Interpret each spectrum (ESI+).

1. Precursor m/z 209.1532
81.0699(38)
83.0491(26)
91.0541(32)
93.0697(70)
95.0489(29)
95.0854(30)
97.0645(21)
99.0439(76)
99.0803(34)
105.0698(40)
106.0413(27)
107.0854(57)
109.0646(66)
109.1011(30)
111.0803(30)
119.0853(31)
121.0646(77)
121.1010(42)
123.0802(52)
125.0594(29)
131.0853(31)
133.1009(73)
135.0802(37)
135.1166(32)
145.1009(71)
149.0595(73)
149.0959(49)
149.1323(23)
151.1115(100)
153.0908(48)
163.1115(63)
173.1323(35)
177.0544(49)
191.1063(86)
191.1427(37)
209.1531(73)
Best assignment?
C13H21O2+; most likely C13H20O2 as [M+H]+. No structure assigned. RT 204 s.
Peak formulas, by exact mass: m/z 81.0699 C6H9+ | m/z 83.0491 C5H7O+ | m/z 91.0541 C7H7+ | m/z 93.0697 C7H9+ | m/z 95.0489 C6H7O+ | m/z 95.0854 C7H11+ | m/z 97.0645 C6H9O+ | m/z 99.0439 C5H7O2+ | m/z 99.0803 C6H11O+ | m/z 105.0698 C8H9+ | m/z 106.0413 C7H6O+• | m/z 107.0854 C8H11+ | m/z 109.0646 C7H9O+ | m/z 109.1011 C8H13+ | m/z 111.0803 C7H11O+ loss of C6H10O | m/z 119.0853 C9H11+ loss of C4H10O2 | m/z 121.0646 C8H9O+ loss of C5H12O | m/z 121.1010 C9H13+ loss of C4H8O2 | m/z 123.0802 C8H11O+ loss of C5H10O | m/z 125.0594 C7H9O2+ loss of C6H12 | m/z 131.0853 C10H11+ loss of C3H10O2 | m/z 133.1009 C10H13+ loss of C3H8O2 | m/z 135.1166 C10H15+ loss of C3H6O2 | m/z 145.1009 C11H13+ loss of C2H8O2 | m/z 149.0959 C10H13O+ loss of C3H8O | m/z 149.1323 C11H17+ loss of C2H4O2 | m/z 151.1115 C10H15O+ loss of C3H6O | m/z 153.0908 C9H13O2+ loss of C4H8 | m/z 163.1115 C11H15O+ loss of C2H6O | m/z 173.1323 C13H17+ loss of 2 H2O | m/z 191.1427 C13H19O+ loss of H2O | m/z 209.1531 precursor

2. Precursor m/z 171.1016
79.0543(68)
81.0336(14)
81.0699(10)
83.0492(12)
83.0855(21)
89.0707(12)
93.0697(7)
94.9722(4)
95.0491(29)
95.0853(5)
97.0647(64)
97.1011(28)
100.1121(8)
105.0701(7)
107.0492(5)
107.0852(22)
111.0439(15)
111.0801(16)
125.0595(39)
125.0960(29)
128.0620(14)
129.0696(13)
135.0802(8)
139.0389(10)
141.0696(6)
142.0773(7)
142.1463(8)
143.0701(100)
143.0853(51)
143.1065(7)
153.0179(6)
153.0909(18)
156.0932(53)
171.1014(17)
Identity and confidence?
C9H15O3+; most likely C9H14O3 as [M+H]+. No structure assigned. RT 207 s.
Peak formulas, by exact mass: m/z 79.0543 C6H7+ loss of C3H8O3 | m/z 81.0336 C5H5O+ loss of C4H10O2 | m/z 81.0699 C6H9+ loss of C3H6O3 | m/z 83.0492 C5H7O+ loss of C4H8O2 | m/z 83.0855 C6H11+ loss of C3H4O3 | m/z 93.0697 C7H9+ loss of C2H6O3 | m/z 95.0491 C6H7O+ loss of C3H8O2 | m/z 95.0853 C7H11+ loss of C2H4O3 | m/z 97.0647 C6H9O+ loss of C3H6O2 | m/z 97.1011 C7H13+ loss of C2H2O3 | m/z 105.0701 C8H9+ loss of CH6O3 | m/z 107.0492 C7H7O+ loss of C2H8O2 | m/z 107.0852 C8H11+ loss of CH2O2 + H2O | m/z 111.0439 C6H7O2+ loss of C3H8O | m/z 111.0801 C7H11O+ loss of C2H4O2 | m/z 125.0595 C7H9O2+ loss of C2H6O | m/z 143.0701 C7H11O3+ loss of C2H4 | m/z 143.1065 C8H15O2+ loss of CO | m/z 153.0909 C9H13O2+ loss of H2O | m/z 171.1014 precursor

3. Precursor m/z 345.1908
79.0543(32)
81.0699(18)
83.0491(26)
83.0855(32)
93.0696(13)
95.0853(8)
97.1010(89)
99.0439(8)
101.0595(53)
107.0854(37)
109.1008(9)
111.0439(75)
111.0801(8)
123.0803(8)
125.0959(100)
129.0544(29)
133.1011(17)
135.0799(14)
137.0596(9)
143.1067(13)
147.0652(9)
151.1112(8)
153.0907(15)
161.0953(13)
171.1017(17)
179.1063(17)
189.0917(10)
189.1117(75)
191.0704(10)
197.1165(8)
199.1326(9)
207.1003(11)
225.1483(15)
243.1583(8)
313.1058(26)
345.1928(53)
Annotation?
Tentative formulas, best first: C17H29O7+, score 0.79. Assuming C17H29O7+: fragments: 243.1583 C13H23O4+, 225.1483 C13H21O3+, 199.1326 C11H19O3+, 197.1165 C11H17O3+, 189.1117 C9H17O4+, 179.1063 C11H15O2+, 171.1017 C9H15O3+, 161.0953 C11H13O+, 153.0907 C9H13O2+, 151.1112 C10H15O+, 147.0652 C6H11O4+, 143.1067 C8H15O2+, 137.0596 C8H9O2+, 133.1011 C10H13+, 129.0544 C6H9O3+, 123.0803 C8H11O+, 111.0801 C7H11O+, 111.0439 C6H7O2+, 109.1008 C8H13+, 107.0854 C8H11+, 101.0595 C5H9O2+, 99.0439 C5H7O2+, 97.1010 C7H13+, 95.0853 C7H11+, 93.0696 C7H9+, 83.0855 C6H11+, 83.0491 C5H7O+, 81.0699 C6H9+, 79.0543 C6H7+. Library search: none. RT 208 s.

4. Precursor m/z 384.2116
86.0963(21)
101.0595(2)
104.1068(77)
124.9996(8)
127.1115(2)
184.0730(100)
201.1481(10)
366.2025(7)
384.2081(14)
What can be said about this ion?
A weak lead: LPC 8:0, C16H34NO7P, [M+H]+. RT 210 s.
Peak formulas, by exact mass: m/z 86.0963 C5H12N+ | m/z 104.1068 C5H14NO+ | m/z 124.9996 C2H6O4P+ | m/z 184.0730 C5H15NO4P+ | m/z 201.1481 C11H21O3+ | m/z 366.2025 C16H33NO6P+ loss of H2O

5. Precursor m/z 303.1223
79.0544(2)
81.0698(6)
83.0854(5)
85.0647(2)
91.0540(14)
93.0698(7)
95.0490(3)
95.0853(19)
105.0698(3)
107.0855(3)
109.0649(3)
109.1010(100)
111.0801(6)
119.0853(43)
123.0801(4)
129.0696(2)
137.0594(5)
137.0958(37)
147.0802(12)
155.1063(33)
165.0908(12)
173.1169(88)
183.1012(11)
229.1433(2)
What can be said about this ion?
Composition C17H19O5+; not identified further. This scan alone may not settle the call. RT 212 s.
Peak formulas, by exact mass: m/z 81.0698 C6H9+ | m/z 83.0854 C6H11+ | m/z 91.0540 C7H7+ | m/z 93.0698 C7H9+ | m/z 95.0853 C7H11+ | m/z 109.1010 C8H13+ | m/z 111.0801 C7H11O+ | m/z 119.0853 C9H11+ | m/z 137.0594 C8H9O2+ | m/z 137.0958 C9H13O+ | m/z 147.0802 C10H11O+ | m/z 155.1063 C9H15O2+ | m/z 165.0908 C10H13O2+ | m/z 183.1012 C10H15O3+

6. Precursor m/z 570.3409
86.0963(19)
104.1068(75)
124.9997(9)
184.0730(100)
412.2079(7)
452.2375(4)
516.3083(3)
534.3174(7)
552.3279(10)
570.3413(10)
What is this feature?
A weak lead: LPC 18:1;O3, C26H52NO10P, [M+H]+. RT 213 s.
Peak formulas, by exact mass: m/z 86.0963 C5H12N+ | m/z 104.1068 C5H14NO+ | m/z 124.9997 C2H6O4P+ | m/z 184.0730 C5H15NO4P+ | m/z 412.2079 C17H35NO8P+ | m/z 534.3174 C26H49NO8P+ loss of 2 H2O | m/z 552.3279 C26H51NO9P+ loss of H2O | m/z 570.3413 precursor

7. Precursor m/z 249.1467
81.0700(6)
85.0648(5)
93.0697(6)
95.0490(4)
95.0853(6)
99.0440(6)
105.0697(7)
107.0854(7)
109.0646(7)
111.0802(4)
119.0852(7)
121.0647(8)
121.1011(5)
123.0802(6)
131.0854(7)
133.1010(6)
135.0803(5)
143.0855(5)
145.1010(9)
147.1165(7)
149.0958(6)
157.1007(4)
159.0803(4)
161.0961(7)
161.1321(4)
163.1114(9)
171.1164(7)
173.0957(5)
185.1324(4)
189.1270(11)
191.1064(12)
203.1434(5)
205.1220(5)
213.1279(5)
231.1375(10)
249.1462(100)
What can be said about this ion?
Fragments with one fitting formula: 171.1164 C13H15+, 163.1114 C11H15O+, 161.1321 C12H17+, 157.1007 C12H13+, 149.0958 C10H13O+, 147.1165 C11H15+, 145.1010 C11H13+, 143.0855 C11H11+, 133.1010 C10H13+, 131.0854 C10H11+, 123.0802 C8H11O+, 121.1011 C9H13+, 121.0647 C8H9O+, 119.0852 C9H11+, 111.0802 C7H11O+, 109.0646 C7H9O+, 107.0854 C8H11+, 105.0697 C8H9+, 99.0440 C5H7O2+, 95.0853 C7H11+, 95.0490 C6H7O+, 93.0697 C7H9+, 85.0648 C5H9O+, 81.0700 C6H9+. No confident formula. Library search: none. RT 214 s.

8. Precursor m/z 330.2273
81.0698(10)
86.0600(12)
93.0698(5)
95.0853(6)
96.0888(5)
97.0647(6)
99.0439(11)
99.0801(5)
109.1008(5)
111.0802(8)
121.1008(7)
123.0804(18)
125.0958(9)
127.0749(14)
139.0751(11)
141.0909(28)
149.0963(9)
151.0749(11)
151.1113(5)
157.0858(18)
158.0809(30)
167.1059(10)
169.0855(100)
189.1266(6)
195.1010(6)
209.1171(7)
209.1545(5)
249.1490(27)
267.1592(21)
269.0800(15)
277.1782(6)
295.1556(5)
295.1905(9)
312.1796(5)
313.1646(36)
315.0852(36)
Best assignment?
Ion formula probably C17H32NO5+. RT 216 s.
Peak formulas, by exact mass: m/z 81.0698 C6H9+ | m/z 93.0698 C7H9+ | m/z 95.0853 C7H11+ | m/z 97.0647 C6H9O+ | m/z 99.0439 C5H7O2+ | m/z 99.0801 C6H11O+ | m/z 109.1008 C8H13+ | m/z 111.0802 C7H11O+ | m/z 121.1008 C9H13+ | m/z 123.0804 C8H11O+ | m/z 127.0749 C7H11O2+ | m/z 139.0751 C8H11O2+ | m/z 141.0909 C8H13O2+ | m/z 149.0963 C10H13O+ | m/z 151.0749 C9H11O2+ | m/z 151.1113 C10H15O+ | m/z 157.0858 C8H13O3+ | m/z 158.0809 C7H12NO3+ | m/z 167.1059 C10H15O2+ | m/z 169.0855 C9H13O3+ | m/z 249.1490 C15H21O3+ loss of C2H11NO2 | m/z 267.1592 C15H23O4+ loss of C2H9NO | m/z 295.1905 C17H27O4+ loss of H2O + NH3

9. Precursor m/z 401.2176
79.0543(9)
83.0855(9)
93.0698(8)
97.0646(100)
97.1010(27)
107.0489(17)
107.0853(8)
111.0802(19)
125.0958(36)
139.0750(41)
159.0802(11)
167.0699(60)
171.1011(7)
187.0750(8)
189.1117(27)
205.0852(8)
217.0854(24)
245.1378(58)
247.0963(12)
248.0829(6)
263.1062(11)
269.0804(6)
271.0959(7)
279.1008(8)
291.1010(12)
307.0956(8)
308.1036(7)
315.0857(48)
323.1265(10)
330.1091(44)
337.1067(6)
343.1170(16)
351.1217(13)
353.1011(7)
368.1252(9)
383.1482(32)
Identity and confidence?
Fragments with one fitting formula: 171.1011 C9H15O3+, 111.0802 C7H11O+, 107.0853 C8H11+, 107.0489 C7H7O+, 97.1010 C7H13+, 97.0646 C6H9O+, 93.0698 C7H9+, 83.0855 C6H11+, 79.0543 C6H7+. No confident formula. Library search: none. RT 217 s.

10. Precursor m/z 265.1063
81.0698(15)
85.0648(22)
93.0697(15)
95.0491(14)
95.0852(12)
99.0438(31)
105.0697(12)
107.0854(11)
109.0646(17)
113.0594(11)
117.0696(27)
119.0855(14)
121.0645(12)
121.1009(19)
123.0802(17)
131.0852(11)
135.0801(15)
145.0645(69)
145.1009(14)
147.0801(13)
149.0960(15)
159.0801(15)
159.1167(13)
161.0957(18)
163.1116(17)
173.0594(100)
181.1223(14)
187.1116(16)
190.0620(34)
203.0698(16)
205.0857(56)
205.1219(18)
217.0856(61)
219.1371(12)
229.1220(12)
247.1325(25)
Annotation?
Ion formula probably C14H17O5+. RT 218 s.
Peak formulas, by exact mass: m/z 81.0698 C6H9+ | m/z 85.0648 C5H9O+ | m/z 93.0697 C7H9+ | m/z 95.0491 C6H7O+ | m/z 95.0852 C7H11+ | m/z 99.0438 C5H7O2+ | m/z 105.0697 C8H9+ | m/z 107.0854 C8H11+ | m/z 109.0646 C7H9O+ | m/z 113.0594 C6H9O2+ | m/z 117.0696 C9H9+ | m/z 119.0855 C9H11+ | m/z 121.0645 C8H9O+ | m/z 121.1009 C9H13+ | m/z 123.0802 C8H11O+ | m/z 131.0852 C10H11+ | m/z 145.0645 C10H9O+ | m/z 145.1009 C11H13+ | m/z 147.0801 C10H11O+ | m/z 149.0960 C10H13O+ | m/z 159.0801 C11H11O+ | m/z 159.1167 C12H15+ | m/z 161.0957 C11H13O+ | m/z 163.1116 C11H15O+ | m/z 173.0594 C11H9O2+ loss of C3H8O3 | m/z 181.1223 C11H17O2+ loss of C3O3 | m/z 187.1116 C13H15O+ loss of CH2O4 | m/z 190.0620 C11H10O3+• | m/z 203.0698 C12H11O3+ loss of C2H6O2 | m/z 205.0857 C12H13O3+ loss of C2H4O2 | m/z 217.0856 C13H13O3+ loss of CH4O2

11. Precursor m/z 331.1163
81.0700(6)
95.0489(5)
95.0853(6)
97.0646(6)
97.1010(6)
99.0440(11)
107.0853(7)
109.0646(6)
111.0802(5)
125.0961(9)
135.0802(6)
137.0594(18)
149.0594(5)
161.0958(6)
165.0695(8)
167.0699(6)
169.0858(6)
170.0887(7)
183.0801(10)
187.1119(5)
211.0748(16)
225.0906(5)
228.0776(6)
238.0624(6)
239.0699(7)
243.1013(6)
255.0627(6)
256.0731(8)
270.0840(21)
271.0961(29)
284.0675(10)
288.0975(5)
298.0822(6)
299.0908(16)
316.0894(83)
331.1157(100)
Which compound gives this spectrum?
C18H19O6+; most likely C18H18O6 as [M+H]+. No structure assigned. RT 218 s.
Peak formulas, by exact mass: m/z 81.0700 C6H9+ | m/z 95.0489 C6H7O+ | m/z 95.0853 C7H11+ | m/z 97.0646 C6H9O+ | m/z 97.1010 C7H13+ | m/z 99.0440 C5H7O2+ | m/z 107.0853 C8H11+ | m/z 109.0646 C7H9O+ | m/z 111.0802 C7H11O+ | m/z 137.0594 C8H9O2+ | m/z 149.0594 C9H9O2+ | m/z 161.0958 C11H13O+ | m/z 165.0695 C13H9+ | m/z 167.0699 C9H11O3+ | m/z 169.0858 C9H13O3+ | m/z 183.0801 C13H11O+ | m/z 187.1119 C13H15O+ | m/z 211.0748 C14H11O2+ | m/z 225.0906 C15H13O2+ | m/z 239.0699 C15H11O3+ loss of C3H8O3 | m/z 243.1013 C15H15O3+ loss of C3H4O3 | m/z 271.0961 C16H15O4+ loss of C2H4O2 | m/z 284.0675 C16H12O5+• | m/z 299.0908 C17H15O5+ loss of CH4O | m/z 331.1157 precursor

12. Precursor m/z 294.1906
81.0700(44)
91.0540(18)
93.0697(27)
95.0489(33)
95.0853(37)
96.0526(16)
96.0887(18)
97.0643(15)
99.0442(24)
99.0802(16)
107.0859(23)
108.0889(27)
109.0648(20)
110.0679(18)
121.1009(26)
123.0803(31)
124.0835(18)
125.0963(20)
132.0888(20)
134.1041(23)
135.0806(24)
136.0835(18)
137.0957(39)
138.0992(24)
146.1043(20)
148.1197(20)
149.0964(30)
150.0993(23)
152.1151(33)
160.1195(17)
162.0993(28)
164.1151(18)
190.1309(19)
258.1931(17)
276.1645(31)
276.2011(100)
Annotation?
Ion formula probably C13H28NO6+. This scan alone may not settle the call. RT 219 s.

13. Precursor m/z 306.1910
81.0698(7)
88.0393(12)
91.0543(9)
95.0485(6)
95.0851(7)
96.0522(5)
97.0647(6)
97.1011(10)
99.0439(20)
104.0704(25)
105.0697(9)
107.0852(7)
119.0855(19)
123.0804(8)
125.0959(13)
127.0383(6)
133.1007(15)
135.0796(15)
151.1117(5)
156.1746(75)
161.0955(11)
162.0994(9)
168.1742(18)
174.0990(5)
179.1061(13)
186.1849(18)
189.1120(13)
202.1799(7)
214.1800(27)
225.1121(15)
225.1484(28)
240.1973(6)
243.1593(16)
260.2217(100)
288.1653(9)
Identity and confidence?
Ion formula probably C14H28NO6+. Another ion of the same compound would help confirm this. RT 219 s.
Peak formulas, by exact mass: m/z 81.0698 C6H9+ | m/z 88.0393 C3H6NO2+ | m/z 91.0543 C7H7+ | m/z 95.0485 C6H7O+ | m/z 95.0851 C7H11+ | m/z 97.0647 C6H9O+ | m/z 97.1011 C7H13+ | m/z 99.0439 C5H7O2+ | m/z 104.0704 C4H10NO2+ | m/z 105.0697 C8H9+ | m/z 107.0852 C8H11+ | m/z 119.0855 C9H11+ | m/z 123.0804 C8H11O+ | m/z 127.0383 C6H7O3+ | m/z 133.1007 C10H13+ | m/z 151.1117 C10H15O+ | m/z 156.1746 C10H22N+ | m/z 161.0955 C11H13O+ | m/z 168.1742 C11H22N+ | m/z 179.1061 C11H15O2+ | m/z 186.1849 C11H24NO+ | m/z 189.1120 C9H17O4+ | m/z 202.1799 C11H24NO2+ | m/z 214.1800 C12H24NO2+ loss of C2H4O4 | m/z 225.1121 C12H17O4+ loss of C2H11NO2 | m/z 225.1484 C13H21O3+ loss of CH7NO3 | m/z 243.1593 C13H23O4+ loss of CH5NO2

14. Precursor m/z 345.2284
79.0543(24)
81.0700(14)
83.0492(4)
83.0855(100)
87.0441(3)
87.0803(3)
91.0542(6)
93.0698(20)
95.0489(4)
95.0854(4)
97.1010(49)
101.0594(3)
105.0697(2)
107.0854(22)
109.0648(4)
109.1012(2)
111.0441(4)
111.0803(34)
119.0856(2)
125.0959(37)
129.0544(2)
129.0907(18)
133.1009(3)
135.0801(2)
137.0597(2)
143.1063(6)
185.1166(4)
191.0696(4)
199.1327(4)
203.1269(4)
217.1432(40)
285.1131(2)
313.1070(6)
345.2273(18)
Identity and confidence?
Ion formula probably C18H33O6+. RT 223 s.
Peak formulas, by exact mass: m/z 79.0543 C6H7+ | m/z 81.0700 C6H9+ | m/z 83.0855 C6H11+ | m/z 91.0542 C7H7+ | m/z 93.0698 C7H9+ | m/z 97.1010 C7H13+ | m/z 107.0854 C8H11+ | m/z 111.0441 C6H7O2+ | m/z 111.0803 C7H11O+ | m/z 129.0907 C7H13O2+ | m/z 143.1063 C8H15O2+ | m/z 199.1327 C11H19O3+ | m/z 217.1432 C11H21O4+ | m/z 345.2273 precursor

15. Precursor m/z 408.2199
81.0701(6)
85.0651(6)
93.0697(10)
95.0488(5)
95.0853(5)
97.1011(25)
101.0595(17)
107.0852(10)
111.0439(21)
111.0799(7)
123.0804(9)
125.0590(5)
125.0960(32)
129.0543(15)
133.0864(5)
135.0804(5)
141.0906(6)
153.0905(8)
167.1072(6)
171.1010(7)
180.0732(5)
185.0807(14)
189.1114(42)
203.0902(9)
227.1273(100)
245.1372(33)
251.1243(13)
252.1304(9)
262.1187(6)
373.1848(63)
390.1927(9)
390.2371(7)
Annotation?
Ion formula probably C18H34NO9+. RT 223 s.
Peak formulas, by exact mass: m/z 81.0701 C6H9+ | m/z 85.0651 C5H9O+ | m/z 93.0697 C7H9+ | m/z 95.0488 C6H7O+ | m/z 95.0853 C7H11+ | m/z 97.1011 C7H13+ | m/z 101.0595 C5H9O2+ | m/z 107.0852 C8H11+ | m/z 111.0439 C6H7O2+ | m/z 111.0799 C7H11O+ | m/z 123.0804 C8H11O+ | m/z 125.0590 C7H9O2+ | m/z 129.0543 C6H9O3+ | m/z 133.0864 C6H13O3+ | m/z 141.0906 C8H13O2+ | m/z 153.0905 C9H13O2+ | m/z 167.1072 C10H15O2+ | m/z 171.1010 C9H15O3+ | m/z 185.0807 C9H13O4+ | m/z 189.1114 C9H17O4+ | m/z 203.0902 C9H15O5+ | m/z 227.1273 C12H19O4+ | m/z 245.1372 C12H21O5+ | m/z 373.1848 C18H29O8+ loss of H2O + NH3

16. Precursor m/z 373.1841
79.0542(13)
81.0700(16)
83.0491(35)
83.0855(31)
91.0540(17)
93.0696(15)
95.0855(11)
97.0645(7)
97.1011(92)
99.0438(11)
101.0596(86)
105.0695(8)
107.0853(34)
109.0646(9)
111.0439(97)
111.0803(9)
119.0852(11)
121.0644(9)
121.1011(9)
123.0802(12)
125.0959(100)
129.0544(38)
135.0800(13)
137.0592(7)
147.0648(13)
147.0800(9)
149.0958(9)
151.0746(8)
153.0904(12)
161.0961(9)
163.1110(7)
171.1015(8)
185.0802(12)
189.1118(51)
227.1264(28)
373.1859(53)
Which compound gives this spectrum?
Ion formula probably C18H29O8+. Another ion of the same compound would help confirm this. RT 224 s.
Peak formulas, by exact mass: m/z 79.0542 C6H7+ | m/z 81.0700 C6H9+ | m/z 83.0491 C5H7O+ | m/z 83.0855 C6H11+ | m/z 91.0540 C7H7+ | m/z 93.0696 C7H9+ | m/z 95.0855 C7H11+ | m/z 97.0645 C6H9O+ | m/z 97.1011 C7H13+ | m/z 99.0438 C5H7O2+ | m/z 101.0596 C5H9O2+ | m/z 105.0695 C8H9+ | m/z 107.0853 C8H11+ | m/z 109.0646 C7H9O+ | m/z 111.0439 C6H7O2+ | m/z 111.0803 C7H11O+ | m/z 119.0852 C9H11+ | m/z 121.0644 C8H9O+ | m/z 121.1011 C9H13+ | m/z 123.0802 C8H11O+ | m/z 129.0544 C6H9O3+ | m/z 137.0592 C8H9O2+ | m/z 147.0648 C6H11O4+ | m/z 147.0800 C10H11O+ | m/z 149.0958 C10H13O+ | m/z 151.0746 C9H11O2+ | m/z 153.0904 C9H13O2+ | m/z 161.0961 C11H13O+ | m/z 163.1110 C11H15O+ | m/z 171.1015 C9H15O3+ | m/z 185.0802 C9H13O4+ | m/z 189.1118 C9H17O4+ | m/z 373.1859 precursor

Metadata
Source given for the study: Homo sapiens
MS platform: Q Exactive
Study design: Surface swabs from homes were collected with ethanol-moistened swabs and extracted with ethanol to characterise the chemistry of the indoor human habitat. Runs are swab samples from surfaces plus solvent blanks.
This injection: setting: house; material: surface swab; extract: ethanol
Project: Homechem LCMS data
Accession: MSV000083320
